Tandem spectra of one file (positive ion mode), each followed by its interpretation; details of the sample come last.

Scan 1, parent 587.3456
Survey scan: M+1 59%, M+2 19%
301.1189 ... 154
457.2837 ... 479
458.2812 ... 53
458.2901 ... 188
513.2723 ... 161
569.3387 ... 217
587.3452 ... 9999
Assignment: Mass differences fit H2O to 569.3387. Ranked ion formulas (unconfirmed): C36H47N2O5+ (85% of fragment height). Assuming C36H47N2O5+: assigned ions: 569.3387 C36H45N2O4+, 301.1189 C16H17N2O4+. Eluted at 579 s. CE 15.

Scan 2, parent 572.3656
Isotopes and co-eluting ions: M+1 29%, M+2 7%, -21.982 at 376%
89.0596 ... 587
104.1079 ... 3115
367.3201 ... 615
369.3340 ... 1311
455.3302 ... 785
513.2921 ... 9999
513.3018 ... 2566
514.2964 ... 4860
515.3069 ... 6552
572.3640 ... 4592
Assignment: Composition C28H56NNaO7P+; not identified further. Another ion of the same compound would help confirm this. Eluted at 580 s. CE 15.

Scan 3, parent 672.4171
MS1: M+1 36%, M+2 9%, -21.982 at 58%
125.0007 ... 950
184.0735 ... 9999
348.2814 ... 1354
488.8964 ... 621
489.3555 ... 1108 <C28H50NaO5+>
489.3648 ... 862
490.3657 ... 704
611.3901 ... 1114
613.3440 ... 813
672.4172 ... 707 <C33H64NNaO9P+ precursor>
Assignment: Tentative composition C33H64NNaO9P+. Estimated probability 0.68. Eluted at 584 s. CE 15.

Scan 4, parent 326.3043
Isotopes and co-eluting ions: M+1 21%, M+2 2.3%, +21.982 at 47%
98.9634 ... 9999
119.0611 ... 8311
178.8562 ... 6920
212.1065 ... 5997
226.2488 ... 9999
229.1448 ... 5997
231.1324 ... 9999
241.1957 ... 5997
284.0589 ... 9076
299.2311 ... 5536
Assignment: Tentative composition C20H40NO2+. Some main peaks are unassigned, so the spectrum may be mixed. Eluted at 588 s. CE 15.

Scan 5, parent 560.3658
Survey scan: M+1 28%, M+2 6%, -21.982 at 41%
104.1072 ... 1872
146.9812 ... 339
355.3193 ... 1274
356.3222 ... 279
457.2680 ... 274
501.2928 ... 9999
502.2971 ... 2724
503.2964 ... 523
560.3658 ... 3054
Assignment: Composition C27H56NNaO7P+; not identified further. A better scan would help confirm this. Eluted at 594 s. CE 15.

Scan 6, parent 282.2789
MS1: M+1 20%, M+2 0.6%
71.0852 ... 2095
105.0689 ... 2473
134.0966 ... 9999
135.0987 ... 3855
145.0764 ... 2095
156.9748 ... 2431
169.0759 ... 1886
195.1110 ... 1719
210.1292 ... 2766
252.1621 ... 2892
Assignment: Tentative composition C18H36NO+. A better scan would help confirm this. Some main peaks are unassigned, so the spectrum may be mixed. Eluted at 595 s. CE 15.

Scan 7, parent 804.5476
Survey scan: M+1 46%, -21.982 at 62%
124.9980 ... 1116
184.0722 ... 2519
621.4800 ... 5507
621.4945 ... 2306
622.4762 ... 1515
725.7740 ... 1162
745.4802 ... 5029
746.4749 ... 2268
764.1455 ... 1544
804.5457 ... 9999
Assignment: Mass differences fit C3H9N to 745.4802. Eluted at 597 s. CE 15.

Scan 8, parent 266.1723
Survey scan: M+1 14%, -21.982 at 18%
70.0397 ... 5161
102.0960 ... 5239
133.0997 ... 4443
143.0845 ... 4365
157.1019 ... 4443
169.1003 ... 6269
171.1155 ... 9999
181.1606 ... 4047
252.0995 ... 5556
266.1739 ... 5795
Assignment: No confident match or formula. Eluted at 599 s. CE 15.

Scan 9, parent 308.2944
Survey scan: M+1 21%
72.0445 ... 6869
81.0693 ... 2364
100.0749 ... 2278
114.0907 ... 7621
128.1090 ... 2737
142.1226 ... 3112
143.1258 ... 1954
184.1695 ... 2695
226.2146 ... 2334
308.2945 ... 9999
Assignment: Composition C20H38NO+; not identified further. A better scan would help confirm this. Eluted at 602 s. CE 15.

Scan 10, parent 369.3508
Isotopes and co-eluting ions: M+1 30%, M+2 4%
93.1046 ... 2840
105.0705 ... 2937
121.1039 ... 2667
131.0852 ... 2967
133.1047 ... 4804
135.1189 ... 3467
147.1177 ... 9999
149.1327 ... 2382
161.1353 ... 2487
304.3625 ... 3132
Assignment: Composition C27H45+; not identified further. A better scan would help confirm this. Eluted at 605 s. CE 15.

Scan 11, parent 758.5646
86.0967 ... 428 <C5H12N+>
124.9983 ... 792
184.0724 ... 9999 <C9H12O4+•>
184.0764 ... 4643 <C12H10NO+>
502.3207 ... 583
548.8259 ... 446
681.4307 ... 511
687.4340 ... 453
697.5798 ... 497
758.5688 ... 2844 <C42H81NO8P+ precursor>
Assignment: Likely formula C42H80NO8P ([M+H]+, ion C42H81NO8P+). Class: Glycerophospholipids. Estimated probability 0.76. The spectrum may be mixed. Eluted at 650 s. CE 15.

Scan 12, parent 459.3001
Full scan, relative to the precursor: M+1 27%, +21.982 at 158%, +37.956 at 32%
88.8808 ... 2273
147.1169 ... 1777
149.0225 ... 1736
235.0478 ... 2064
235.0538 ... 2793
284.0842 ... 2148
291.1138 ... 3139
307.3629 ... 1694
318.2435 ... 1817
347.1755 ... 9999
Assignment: Tentative composition C28H44O3P+. Eluted at 652 s. CE 15.

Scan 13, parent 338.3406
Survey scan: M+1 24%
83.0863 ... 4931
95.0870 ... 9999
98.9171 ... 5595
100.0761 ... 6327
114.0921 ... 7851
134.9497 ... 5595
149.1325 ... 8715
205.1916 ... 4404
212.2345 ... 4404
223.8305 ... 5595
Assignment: Composition C22H44NO+; not identified further. A better scan would help confirm this. Some main peaks are unassigned, so the spectrum may be mixed. Eluted at 664 s. CE 15.

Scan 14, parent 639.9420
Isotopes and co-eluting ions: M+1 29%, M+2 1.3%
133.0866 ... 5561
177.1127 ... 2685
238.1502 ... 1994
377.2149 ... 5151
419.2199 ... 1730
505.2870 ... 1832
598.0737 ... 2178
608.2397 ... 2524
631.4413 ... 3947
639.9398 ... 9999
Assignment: Unknown. Eluted at 676 s. CE 15.

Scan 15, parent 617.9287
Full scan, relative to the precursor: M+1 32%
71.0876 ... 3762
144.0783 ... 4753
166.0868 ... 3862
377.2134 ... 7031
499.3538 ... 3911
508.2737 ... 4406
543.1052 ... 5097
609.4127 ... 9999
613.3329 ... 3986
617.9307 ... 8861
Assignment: No confident match or formula. Eluted at 678 s. CE 15.

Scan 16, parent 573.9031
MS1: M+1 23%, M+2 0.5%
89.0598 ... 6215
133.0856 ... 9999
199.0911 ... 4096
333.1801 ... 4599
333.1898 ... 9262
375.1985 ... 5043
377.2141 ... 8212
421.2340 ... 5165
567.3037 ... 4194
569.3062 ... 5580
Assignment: No annotation. Eluted at 680 s. CE 15.

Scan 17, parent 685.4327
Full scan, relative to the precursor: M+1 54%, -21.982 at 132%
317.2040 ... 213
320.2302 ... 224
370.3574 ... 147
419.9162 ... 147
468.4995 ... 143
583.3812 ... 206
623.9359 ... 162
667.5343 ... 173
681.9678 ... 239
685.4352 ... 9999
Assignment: Composition C42H63NaO4P+; not identified further. Another ion of the same compound would help confirm this. Eluted at 695 s. CE 15.

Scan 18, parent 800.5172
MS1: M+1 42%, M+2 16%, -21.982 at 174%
86.0955 ... 1195
184.0733 ... 4572
617.4383 ... 1404
617.4503 ... 5937
617.4662 ... 929 <C36H67NaO4P+>
618.4564 ... 2641
718.4622 ... 1442
741.4509 ... 2717
742.4547 ... 1312
800.5199 ... 9999 <C44H76NNaO8P+ precursor>
Assignment: Tentative composition C44H76NNaO8P+. Estimated probability 0.56. Eluted at 695 s. CE 15.

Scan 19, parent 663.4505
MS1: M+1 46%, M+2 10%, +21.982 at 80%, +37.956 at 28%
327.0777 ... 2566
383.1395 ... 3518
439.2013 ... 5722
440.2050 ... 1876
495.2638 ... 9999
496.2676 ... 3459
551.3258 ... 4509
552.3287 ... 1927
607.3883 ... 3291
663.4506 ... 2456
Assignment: Composition C42H64O4P+; not identified further. A better scan would help confirm this. Eluted at 700 s. CE 15.

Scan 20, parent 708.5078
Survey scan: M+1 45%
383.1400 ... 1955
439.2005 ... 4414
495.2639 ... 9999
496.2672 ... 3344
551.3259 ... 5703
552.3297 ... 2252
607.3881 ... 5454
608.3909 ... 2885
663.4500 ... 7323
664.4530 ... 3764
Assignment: Ranked ion formulas (unconfirmed): C37H76NO7P2+ (62% of fragment height). Eluted at 705 s. CE 15.

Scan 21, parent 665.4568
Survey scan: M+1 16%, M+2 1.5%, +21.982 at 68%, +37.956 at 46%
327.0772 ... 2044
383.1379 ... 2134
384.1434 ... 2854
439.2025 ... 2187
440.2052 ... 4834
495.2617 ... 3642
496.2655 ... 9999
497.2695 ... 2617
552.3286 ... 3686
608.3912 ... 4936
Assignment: Composition C42H64O4P+; not identified further. The selected precursor is its M+2 isotope peak. Eluted at 706 s. CE 15.

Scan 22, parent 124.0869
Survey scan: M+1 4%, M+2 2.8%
84.0811 ... 9999 <C5H10N+>
94.0624 ... 2693
108.0710 ... 4038
124.0877 ... 4038 <C6H10N3+ precursor>
Assignment: Tentative composition C6H10N3+. A better scan would help confirm this. Estimated probability 0.71. Eluted at 723 s. CE 15.
Structure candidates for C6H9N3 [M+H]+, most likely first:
- 2-amino-4,6-dimethylpyrimidine, Cc1cc(C)nc(N)n1 (0.20)
- 2,5-dimethylpyrimidin-4-amine, Cc1ncc(C)c(N)n1 (0.04)
- something else (0.76)

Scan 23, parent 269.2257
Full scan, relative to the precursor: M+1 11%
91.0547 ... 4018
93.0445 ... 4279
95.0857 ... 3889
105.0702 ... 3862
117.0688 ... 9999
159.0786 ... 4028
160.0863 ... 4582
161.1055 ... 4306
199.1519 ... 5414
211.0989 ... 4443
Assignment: No confident match or formula. Eluted at 724 s. CE 15.

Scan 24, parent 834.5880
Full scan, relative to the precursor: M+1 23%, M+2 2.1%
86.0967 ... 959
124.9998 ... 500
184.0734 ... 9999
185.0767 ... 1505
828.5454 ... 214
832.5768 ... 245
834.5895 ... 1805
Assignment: Likely the lipid PC 40:7 (C48H82NO8P, [M+H]+). The selected precursor is its M+2 isotope peak. Estimated probability 0.80. Eluted at 763 s. CE 15.

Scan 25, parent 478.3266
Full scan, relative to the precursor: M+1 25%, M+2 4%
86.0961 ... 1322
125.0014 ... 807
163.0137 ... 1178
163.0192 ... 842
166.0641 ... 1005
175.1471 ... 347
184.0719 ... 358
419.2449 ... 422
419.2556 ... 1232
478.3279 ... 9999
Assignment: Composition C24H49NO6P+; not identified further. A better scan would help confirm this. Eluted at 812 s. CE 15.

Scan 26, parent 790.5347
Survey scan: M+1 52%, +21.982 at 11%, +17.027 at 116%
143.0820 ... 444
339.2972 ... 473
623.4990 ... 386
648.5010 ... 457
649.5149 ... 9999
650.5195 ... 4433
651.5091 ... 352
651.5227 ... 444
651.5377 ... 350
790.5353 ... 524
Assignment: Composition C45H77NO8P+; not identified further. Eluted at 818 s. CE 15.

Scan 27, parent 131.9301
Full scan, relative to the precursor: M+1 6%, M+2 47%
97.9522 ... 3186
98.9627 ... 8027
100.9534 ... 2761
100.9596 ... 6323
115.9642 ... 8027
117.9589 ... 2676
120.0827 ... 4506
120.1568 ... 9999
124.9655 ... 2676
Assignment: Likely inorganic or metal-containing ion. A better scan would help confirm this. Estimated probability 0.78. Eluted at 829 s. CE 15.

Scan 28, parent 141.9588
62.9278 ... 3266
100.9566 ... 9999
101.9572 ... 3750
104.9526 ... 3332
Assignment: Likely inorganic or metal-containing ion. A better scan would help confirm this. Estimated probability 0.78. Eluted at 830 s. CE 15.

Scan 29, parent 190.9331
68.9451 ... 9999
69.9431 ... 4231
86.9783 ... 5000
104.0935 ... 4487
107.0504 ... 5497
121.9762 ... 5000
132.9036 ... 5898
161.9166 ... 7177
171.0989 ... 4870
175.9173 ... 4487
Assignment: Likely inorganic or metal-containing ion. A better scan would help confirm this. Estimated probability 0.75. Eluted at 831 s. CE 15.

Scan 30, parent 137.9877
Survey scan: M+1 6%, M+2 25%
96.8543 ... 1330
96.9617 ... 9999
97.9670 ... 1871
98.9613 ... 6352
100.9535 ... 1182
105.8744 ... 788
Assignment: Likely inorganic or metal-containing ion. A better scan would help confirm this. Estimated probability 0.78. Eluted at 837 s. CE 15.

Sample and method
Acquired on: Waters SYNAPT G2-S
